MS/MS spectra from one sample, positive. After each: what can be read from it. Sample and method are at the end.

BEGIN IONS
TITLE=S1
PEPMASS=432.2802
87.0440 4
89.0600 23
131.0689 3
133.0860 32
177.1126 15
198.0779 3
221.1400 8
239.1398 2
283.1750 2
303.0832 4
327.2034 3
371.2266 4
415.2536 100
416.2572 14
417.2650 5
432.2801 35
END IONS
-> Likely Nonaethylene glycol, OCCOCCOCCOCCOCCOCCOCCOCCOCCO (C18H38O10, [M+NH4]+). Class: Organooxygen compounds. Confidence 0.85. RT 142 s.
Candidates for C18H38O10 [M+NH4]+, with the chance of each: Nonaethylene glycol, OCCOCCOCCOCCOCCOCCOCCOCCOCCO (85%); other (15%)
Peak assignments: 87.0440: C4H7O2+; 89.0600: C4H9O2+ from *CCOCCO; 415.2536: C18H39O10+; 432.2801: precursor

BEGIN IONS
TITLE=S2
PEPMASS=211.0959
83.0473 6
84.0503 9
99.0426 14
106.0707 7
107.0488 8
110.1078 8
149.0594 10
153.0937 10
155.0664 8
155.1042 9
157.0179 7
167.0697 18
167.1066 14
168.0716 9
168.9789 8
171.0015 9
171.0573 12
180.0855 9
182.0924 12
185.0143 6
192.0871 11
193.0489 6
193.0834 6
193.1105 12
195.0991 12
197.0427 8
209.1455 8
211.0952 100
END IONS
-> Tentative composition C11H15O4+. RT 145 s.

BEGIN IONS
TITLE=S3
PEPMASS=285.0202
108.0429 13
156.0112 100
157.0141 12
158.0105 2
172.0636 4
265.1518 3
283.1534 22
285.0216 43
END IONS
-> Tentatively Sulfachloropyridazine, Nc1ccc(S(=O)(=O)Nc2ccc(Cl)nn2)cc1 (C10H9ClN4O2S, [M+H]+). Class: Benzene and substituted derivatives. This scan alone may not settle the call. Confidence 0.52. RT 145 s.
Candidates for C10H9ClN4O2S [M+H]+, with the chance of each: Sulfachloropyridazine, Nc1ccc(S(=O)(=O)Nc2ccc(Cl)nn2)cc1 (52%); Sulfaclozine, Nc1ccc(S(=O)(=O)Nc2cncc(Cl)n2)cc1 (34%); sulfachlorpyrazine, Nc1ccc(S(=O)(=O)Nc2cnc(Cl)cn2)cc1 (3%); other (11%)
Peak assignments: 108.0429: C4H4N4+•; 156.0112: C6H6NO2S+; 285.0216: precursor

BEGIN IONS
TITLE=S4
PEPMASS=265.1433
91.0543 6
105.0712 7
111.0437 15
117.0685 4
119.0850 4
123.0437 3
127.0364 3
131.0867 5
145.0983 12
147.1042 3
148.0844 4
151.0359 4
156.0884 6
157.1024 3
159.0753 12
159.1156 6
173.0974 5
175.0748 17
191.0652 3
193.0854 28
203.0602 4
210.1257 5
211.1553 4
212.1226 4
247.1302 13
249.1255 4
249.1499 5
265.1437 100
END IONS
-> The ion is C15H21O4+. RT 139 s.

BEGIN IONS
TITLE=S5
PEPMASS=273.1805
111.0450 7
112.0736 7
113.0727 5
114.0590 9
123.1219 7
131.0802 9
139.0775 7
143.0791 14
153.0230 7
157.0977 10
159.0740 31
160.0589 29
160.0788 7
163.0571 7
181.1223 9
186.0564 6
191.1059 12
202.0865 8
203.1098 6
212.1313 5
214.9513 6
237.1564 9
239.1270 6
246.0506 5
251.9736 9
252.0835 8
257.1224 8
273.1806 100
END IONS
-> Tentative composition C13H25N2O4+. This scan alone may not settle the call. RT 138 s.

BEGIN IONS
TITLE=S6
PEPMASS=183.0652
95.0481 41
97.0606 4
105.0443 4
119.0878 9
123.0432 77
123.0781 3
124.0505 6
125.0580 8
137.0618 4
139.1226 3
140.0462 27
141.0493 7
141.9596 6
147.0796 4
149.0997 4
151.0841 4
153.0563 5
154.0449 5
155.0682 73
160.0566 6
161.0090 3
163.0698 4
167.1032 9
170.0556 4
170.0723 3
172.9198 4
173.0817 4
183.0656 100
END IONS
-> Likely formula C9H10O4 ([M+H]+, ion C9H11O4+). This scan alone may not settle the call. Confidence 0.92. RT 143 s.
Candidates for C9H10O4 [M+H]+, with the chance of each: Syringaldehyde, COc1cc(C=O)cc(OC)c1O (26%); 5-hydroxy-2,4-dimethoxybenzaldehyde, COc1cc(OC)c(C=O)cc1O (3%); 4-hydroxy-2,5-dimethoxybenzaldehyde, COc1cc(C=O)c(OC)cc1O (3%); other (68%)
Peak assignments: 95.0481: C6H7O+; 123.0432: C7H7O2+; 140.0462: C7H8O3+•; 183.0656: precursor

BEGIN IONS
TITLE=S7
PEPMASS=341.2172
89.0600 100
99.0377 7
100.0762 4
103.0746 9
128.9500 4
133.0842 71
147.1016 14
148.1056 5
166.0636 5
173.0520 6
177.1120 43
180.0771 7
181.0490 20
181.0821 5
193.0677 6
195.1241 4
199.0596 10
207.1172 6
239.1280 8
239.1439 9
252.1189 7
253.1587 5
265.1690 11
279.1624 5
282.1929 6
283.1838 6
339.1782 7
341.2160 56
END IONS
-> Tentative composition C15H33O8+. Confidence 0.58. RT 139 s.
Candidates for C15H32O8 [M+H]+, with the chance of each: COCCOCCOCCOCCOCCOCCOCCO (19%); OCCOCCOCCCOCCOCCOCCOCCO (in silico) (5%); COCC(COCC(COCC(COCCO)OC)OC)OC (3%); other (73%)
Peak assignments: 89.0600: C4H9O2+; 103.0746: C5H11O2+; 147.1016: C7H15O3+; 239.1280: C13H19O4+; 341.2160: precursor

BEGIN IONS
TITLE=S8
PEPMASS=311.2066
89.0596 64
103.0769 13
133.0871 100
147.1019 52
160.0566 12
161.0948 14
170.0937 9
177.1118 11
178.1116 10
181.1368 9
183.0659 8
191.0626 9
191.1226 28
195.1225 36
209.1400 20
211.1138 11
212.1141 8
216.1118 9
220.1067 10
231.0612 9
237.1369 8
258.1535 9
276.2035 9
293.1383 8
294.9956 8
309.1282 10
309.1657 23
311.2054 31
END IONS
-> Fragments with one fitting formula: 147.1019 C7H15O3+, 89.0596 C4H9O2+. RT 145 s.
